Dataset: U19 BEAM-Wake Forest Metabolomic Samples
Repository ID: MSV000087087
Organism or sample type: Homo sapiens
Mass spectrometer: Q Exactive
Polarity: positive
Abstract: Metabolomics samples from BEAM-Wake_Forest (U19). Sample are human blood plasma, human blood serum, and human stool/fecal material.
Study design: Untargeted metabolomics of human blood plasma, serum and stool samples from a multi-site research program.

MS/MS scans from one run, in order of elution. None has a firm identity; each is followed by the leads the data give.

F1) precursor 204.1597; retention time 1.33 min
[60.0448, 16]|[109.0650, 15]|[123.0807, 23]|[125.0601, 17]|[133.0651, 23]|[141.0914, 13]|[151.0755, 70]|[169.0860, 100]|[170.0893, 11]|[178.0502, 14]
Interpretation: Composition C10H22NO3+; not identified further. This scan alone may not settle the call. Some main peaks are unassigned, so the spectrum may be mixed.

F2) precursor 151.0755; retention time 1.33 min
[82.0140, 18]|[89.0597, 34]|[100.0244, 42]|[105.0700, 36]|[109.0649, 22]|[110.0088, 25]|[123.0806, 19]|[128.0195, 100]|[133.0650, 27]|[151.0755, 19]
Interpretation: C9H11O2+; most likely C9H10O2 as [M+H]+. No structure assigned.

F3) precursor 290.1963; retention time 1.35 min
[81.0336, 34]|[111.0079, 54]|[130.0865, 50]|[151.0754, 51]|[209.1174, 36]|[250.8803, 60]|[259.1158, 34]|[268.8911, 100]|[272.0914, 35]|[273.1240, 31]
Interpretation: Tentative composition C14H28NO5+. This scan alone may not settle the call.

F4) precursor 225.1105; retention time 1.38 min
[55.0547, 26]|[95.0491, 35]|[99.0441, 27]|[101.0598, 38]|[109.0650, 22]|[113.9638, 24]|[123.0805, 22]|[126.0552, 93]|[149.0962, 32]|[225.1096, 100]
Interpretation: C10H18NaO4+; most likely C10H18O4 as [M+Na]+. No structure assigned. This scan alone may not settle the call. Confidence 0.72.
Peak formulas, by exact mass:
- 55.0547 C4H7+
- 95.0491 C6H7O+
- 99.0441 C5H7O2+
- 101.0598 C5H9O2+
- 109.0650 C7H9O+
- 123.0805 C8H11O+
- 149.0962 C10H13O+
- 225.1096 C10H18NaO4+ (precursor)

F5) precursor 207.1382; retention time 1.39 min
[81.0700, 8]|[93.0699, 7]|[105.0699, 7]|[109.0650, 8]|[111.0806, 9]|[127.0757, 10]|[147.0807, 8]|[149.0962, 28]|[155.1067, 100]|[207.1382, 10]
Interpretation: C13H19O2+; most likely C13H18O2 as [M+H]+. No structure assigned. Confidence 0.88.
Peak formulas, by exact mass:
- 81.0700 C6H9+
- 93.0699 C7H9+
- 105.0699 C8H9+
- 109.0650 C7H9O+
- 111.0806 C7H11O+
- 127.0757 C7H11O2+
- 147.0807 C10H11O+
- 149.0962 C10H13O+
- 155.1067 C9H15O2+
- 207.1382 C13H19O2+ (precursor)

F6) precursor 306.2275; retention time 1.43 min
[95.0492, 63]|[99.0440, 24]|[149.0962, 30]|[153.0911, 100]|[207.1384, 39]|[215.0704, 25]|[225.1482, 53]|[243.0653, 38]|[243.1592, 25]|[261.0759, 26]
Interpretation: Tentative composition C15H32NO5+. Confidence 0.56.
Peak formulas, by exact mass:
- 95.0492 C6H7O+
- 99.0440 C5H7O2+
- 149.0962 C10H13O+
- 153.0911 C9H13O2+
- 207.1384 C13H19O2+
- 225.1482 C13H21O3+
- 243.1592 C13H23O4+

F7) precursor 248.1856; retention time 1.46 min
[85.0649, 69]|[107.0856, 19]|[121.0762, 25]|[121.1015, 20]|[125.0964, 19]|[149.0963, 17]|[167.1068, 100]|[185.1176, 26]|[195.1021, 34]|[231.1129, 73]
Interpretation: Tentative composition C12H26NO4+. Confidence 0.65.
Peak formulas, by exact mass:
- 85.0649 C5H9O+
- 107.0856 C8H11+
- 121.1015 C9H13+
- 125.0964 C8H13O+
- 149.0963 C10H13O+
- 167.1068 C10H15O2+
- 185.1176 C10H17O3+

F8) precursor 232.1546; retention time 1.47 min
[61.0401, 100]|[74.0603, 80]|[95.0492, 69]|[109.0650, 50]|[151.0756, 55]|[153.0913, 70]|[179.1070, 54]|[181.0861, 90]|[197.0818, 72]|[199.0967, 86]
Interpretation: Composition C11H22NO4+; not identified further. This scan alone may not settle the call. Confidence 0.93.
Peak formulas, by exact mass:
- 74.0603 C3H8NO+
- 95.0492 C6H7O+
- 109.0650 C7H9O+
- 151.0756 C9H11O2+
- 153.0913 C9H13O2+
- 179.1070 C11H15O2+

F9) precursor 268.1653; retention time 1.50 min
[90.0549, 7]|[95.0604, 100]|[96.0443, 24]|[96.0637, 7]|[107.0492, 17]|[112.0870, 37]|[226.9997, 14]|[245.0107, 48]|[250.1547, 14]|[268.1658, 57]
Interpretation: C13H22N3O3+; most likely C13H21N3O3 as [M+H]+. No structure assigned. Class: Fatty Acyls. Confidence 0.78.
Structure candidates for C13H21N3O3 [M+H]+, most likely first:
- O=C(O)CCCCCCC(=O)NCCc1cnc[nH]1 (in silico) (11%)
- other (89%)
Peak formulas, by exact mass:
- 90.0549 C3H8NO2+
- 95.0604 C5H7N2+
- 96.0443 C5H6NO+
- 107.0492 C7H7O+
- 112.0870 C5H10N3+
- 250.1547 C13H20N3O2+
- 268.1658 C13H22N3O3+ (precursor)

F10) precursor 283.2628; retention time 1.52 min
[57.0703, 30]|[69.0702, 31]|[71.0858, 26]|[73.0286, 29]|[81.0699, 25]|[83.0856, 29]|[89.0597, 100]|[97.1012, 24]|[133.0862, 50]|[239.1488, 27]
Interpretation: C18H35O2+; most likely C18H34O2 as [M+H]+. No structure assigned. Confidence 0.84.
Peak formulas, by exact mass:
- 57.0703 C4H9+
- 69.0702 C5H9+
- 71.0858 C5H11+
- 73.0286 C3H5O2+
- 81.0699 C6H9+
- 83.0856 C6H11+
- 97.1012 C7H13+

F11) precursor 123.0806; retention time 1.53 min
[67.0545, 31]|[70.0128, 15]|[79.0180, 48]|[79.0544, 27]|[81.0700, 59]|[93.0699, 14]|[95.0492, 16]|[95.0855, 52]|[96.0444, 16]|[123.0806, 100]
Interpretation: C8H11O+; most likely C8H10O as [M+H]+. No structure assigned. Confidence 0.85.
Peak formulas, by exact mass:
- 67.0545 C5H7+
- 79.0180 C5H3O+
- 79.0544 C6H7+
- 81.0700 C6H9+
- 93.0699 C7H9+
- 95.0492 C6H7O+
- 95.0855 C7H11+
- 123.0806 C8H11O+ (precursor)

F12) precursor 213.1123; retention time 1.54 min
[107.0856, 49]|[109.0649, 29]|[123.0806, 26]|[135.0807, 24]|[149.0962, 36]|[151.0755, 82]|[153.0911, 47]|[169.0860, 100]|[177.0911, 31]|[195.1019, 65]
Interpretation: Composition C11H17O4+; not identified further. This scan alone may not settle the call. Confidence 0.98.
Peak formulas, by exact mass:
- 107.0856 C8H11+
- 109.0649 C7H9O+
- 123.0806 C8H11O+
- 135.0807 C9H11O+
- 149.0962 C10H13O+
- 151.0755 C9H11O2+
- 153.0911 C9H13O2+
- 169.0860 C9H13O3+
- 177.0911 C11H13O2+
- 195.1019 C11H15O3+

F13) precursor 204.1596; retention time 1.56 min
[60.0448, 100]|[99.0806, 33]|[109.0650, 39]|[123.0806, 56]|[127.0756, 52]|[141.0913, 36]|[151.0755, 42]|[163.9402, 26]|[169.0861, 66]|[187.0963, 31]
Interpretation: Composition C10H22NO3+; not identified further. This scan alone may not settle the call. Confidence 0.96.
Peak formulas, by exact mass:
- 99.0806 C6H11O+
- 109.0650 C7H9O+
- 123.0806 C8H11O+
- 127.0756 C7H11O2+
- 141.0913 C8H13O2+

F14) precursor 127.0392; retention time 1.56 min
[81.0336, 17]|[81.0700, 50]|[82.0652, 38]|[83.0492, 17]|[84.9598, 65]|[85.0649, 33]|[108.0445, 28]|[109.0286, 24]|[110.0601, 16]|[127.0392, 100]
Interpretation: Tentative composition C6H7O3+. This scan alone may not settle the call. Some main peaks are unassigned, so the spectrum may be mixed.

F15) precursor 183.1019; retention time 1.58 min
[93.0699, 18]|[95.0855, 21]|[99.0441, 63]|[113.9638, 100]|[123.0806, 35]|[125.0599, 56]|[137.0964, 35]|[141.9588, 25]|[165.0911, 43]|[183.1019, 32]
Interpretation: C10H15O3+; most likely C10H14O3 as [M+H]+. No structure assigned. Confidence 0.85.
Peak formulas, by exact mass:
- 93.0699 C7H9+
- 95.0855 C7H11+
- 99.0441 C5H7O2+
- 123.0806 C8H11O+
- 125.0599 C7H9O2+
- 137.0964 C9H13O+
- 165.0911 C10H13O2+
- 183.1019 C10H15O3+ (precursor)

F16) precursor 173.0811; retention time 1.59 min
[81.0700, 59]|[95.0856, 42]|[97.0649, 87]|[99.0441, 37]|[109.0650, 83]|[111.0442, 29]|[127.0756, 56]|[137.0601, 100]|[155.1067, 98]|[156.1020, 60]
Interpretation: C8H13O4+; most likely C8H12O4 as [M+H]+. No structure assigned. Confidence 0.74.
Peak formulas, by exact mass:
- 81.0700 C6H9+
- 95.0856 C7H11+
- 97.0649 C6H9O+
- 99.0441 C5H7O2+
- 109.0650 C7H9O+
- 111.0442 C6H7O2+
- 127.0756 C7H11O2+
- 137.0601 C8H9O2+

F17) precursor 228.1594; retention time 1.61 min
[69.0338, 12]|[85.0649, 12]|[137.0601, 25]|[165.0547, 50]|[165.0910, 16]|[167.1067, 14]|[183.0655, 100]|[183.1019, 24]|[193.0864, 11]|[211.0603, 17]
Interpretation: C12H22NO3+; most likely C12H18O3 as [M+NH4]+. No structure assigned. Some main peaks are unassigned, so the spectrum may be mixed.

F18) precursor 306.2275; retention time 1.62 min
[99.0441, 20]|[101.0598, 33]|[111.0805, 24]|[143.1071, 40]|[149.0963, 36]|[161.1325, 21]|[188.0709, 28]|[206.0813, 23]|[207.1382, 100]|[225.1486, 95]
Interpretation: C15H32NO5+; most likely C15H28O5 as [M+NH4]+. No structure assigned. Confidence 0.77.
Peak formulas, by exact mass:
- 99.0441 C5H7O2+
- 101.0598 C5H9O2+
- 111.0805 C7H11O+
- 143.1071 C8H15O2+
- 149.0963 C10H13O+
- 161.1325 C12H17+
- 207.1382 C13H19O2+
- 225.1486 C13H21O3+

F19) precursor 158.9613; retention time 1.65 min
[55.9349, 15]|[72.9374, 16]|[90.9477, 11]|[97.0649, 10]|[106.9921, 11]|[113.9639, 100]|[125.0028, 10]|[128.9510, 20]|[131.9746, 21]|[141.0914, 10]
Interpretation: Likely inorganic or metal-containing ion. Confidence 0.80.

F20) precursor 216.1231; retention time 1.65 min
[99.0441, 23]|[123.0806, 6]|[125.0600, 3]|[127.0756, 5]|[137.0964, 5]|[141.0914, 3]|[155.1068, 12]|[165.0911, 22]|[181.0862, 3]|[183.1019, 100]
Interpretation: Composition C10H18NO4+; not identified further.

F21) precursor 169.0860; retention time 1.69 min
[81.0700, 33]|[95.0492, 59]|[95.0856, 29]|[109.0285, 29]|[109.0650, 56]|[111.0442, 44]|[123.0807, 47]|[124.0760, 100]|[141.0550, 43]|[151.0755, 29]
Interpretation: C9H13O3+; most likely C9H12O3 as [M+H]+. No structure assigned. Confidence 0.95.
Peak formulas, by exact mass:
- 81.0700 C6H9+
- 95.0492 C6H7O+
- 95.0856 C7H11+
- 109.0285 C6H5O2+
- 109.0650 C7H9O+
- 111.0442 C6H7O2+
- 123.0807 C8H11O+
- 141.0550 C7H9O3+
- 151.0755 C9H11O2+

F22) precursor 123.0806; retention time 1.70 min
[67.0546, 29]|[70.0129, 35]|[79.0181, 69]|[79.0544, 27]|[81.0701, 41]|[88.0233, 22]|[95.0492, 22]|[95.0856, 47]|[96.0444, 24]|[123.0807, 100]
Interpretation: C8H11O+; most likely C8H10O as [M+H]+. No structure assigned. Confidence 0.84.
Peak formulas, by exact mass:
- 67.0546 C5H7+
- 79.0181 C5H3O+
- 79.0544 C6H7+
- 81.0701 C6H9+
- 95.0492 C6H7O+
- 95.0856 C7H11+
- 123.0807 C8H11O+ (precursor)

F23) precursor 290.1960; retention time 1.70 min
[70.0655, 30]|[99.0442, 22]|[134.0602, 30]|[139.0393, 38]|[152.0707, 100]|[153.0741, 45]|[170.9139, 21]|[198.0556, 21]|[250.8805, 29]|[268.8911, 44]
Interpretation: Tentative composition C14H28NO5+. This scan alone may not settle the call. Confidence 0.79.
Peak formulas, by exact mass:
- 70.0655 C4H8N+
- 99.0442 C5H7O2+
- 134.0602 C8H8NO+
- 139.0393 C7H7O3+
- 152.0707 C8H10NO2+

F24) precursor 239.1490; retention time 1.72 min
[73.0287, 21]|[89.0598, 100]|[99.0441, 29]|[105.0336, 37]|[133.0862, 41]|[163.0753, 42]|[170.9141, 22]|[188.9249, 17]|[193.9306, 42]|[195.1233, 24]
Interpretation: Tentative composition C10H23O6+. Confidence 0.60.
Structure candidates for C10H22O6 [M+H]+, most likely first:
- pentaethylene glycol, OCCOCCOCCOCCOCCO (43%)
- other (57%)
Peak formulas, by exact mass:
- 73.0287 C3H5O2+
- 89.0598 C4H9O2+
- 99.0441 C5H7O2+
- 105.0336 C7H5O+
- 133.0862 C6H13O3+
- 195.1233 C8H19O5+

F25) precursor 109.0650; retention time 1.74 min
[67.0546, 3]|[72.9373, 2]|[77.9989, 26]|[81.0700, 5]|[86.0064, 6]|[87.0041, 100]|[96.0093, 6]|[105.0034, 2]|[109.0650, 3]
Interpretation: Tentative composition C7H9O+. Possibly formed in the source. Some main peaks are unassigned, so the spectrum may be mixed.

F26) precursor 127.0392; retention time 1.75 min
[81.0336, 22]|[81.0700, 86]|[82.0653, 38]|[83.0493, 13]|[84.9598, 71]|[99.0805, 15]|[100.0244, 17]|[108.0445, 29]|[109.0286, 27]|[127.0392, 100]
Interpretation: Tentative composition C6H7O3+. This scan alone may not settle the call. Some main peaks are unassigned, so the spectrum may be mixed.

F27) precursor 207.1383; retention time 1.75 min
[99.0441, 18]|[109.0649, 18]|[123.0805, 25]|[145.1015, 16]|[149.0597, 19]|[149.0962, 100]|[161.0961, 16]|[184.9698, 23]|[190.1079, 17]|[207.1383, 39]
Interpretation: C13H19O2+; most likely C13H18O2 as [M+H]+. No structure assigned. Confidence 0.82.
Peak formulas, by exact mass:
- 99.0441 C5H7O2+
- 109.0649 C7H9O+
- 123.0805 C8H11O+
- 145.1015 C11H13+
- 149.0597 C9H9O2+
- 149.0962 C10H13O+
- 161.0961 C11H13O+
- 207.1383 C13H19O2+ (precursor)

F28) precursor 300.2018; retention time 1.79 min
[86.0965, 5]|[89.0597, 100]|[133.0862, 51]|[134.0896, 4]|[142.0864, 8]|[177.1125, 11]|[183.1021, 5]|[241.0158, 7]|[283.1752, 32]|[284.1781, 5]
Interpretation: [M+NH4]+ of C12H26O7; probably Hexaethylene glycol, OCCOCCOCCOCCOCCOCCO or a near isomer. Class: Organooxygen compounds. Confidence 0.79.
Structure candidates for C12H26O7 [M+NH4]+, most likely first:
- Hexaethylene glycol, OCCOCCOCCOCCOCCOCCO (44%)
- other (56%)
Peak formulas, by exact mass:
- 89.0597 C4H9O2+
- 133.0862 C6H13O3+
- 183.1021 C10H15O3+
- 283.1752 C12H27O7+

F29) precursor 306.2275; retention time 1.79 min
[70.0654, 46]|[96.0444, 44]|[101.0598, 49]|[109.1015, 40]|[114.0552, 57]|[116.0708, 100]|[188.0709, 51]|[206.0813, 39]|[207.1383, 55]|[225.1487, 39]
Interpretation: Composition C15H32NO5+; not identified further. This scan alone may not settle the call. Confidence 0.92.
Peak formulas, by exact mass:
- 101.0598 C5H9O2+
- 109.1015 C8H13+
- 207.1383 C13H19O2+
- 225.1487 C13H21O3+

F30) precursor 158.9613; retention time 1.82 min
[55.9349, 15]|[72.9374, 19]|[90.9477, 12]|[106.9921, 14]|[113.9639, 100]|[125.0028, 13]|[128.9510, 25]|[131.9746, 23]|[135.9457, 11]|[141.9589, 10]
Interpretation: Likely inorganic or metal-containing ion. Confidence 0.80.
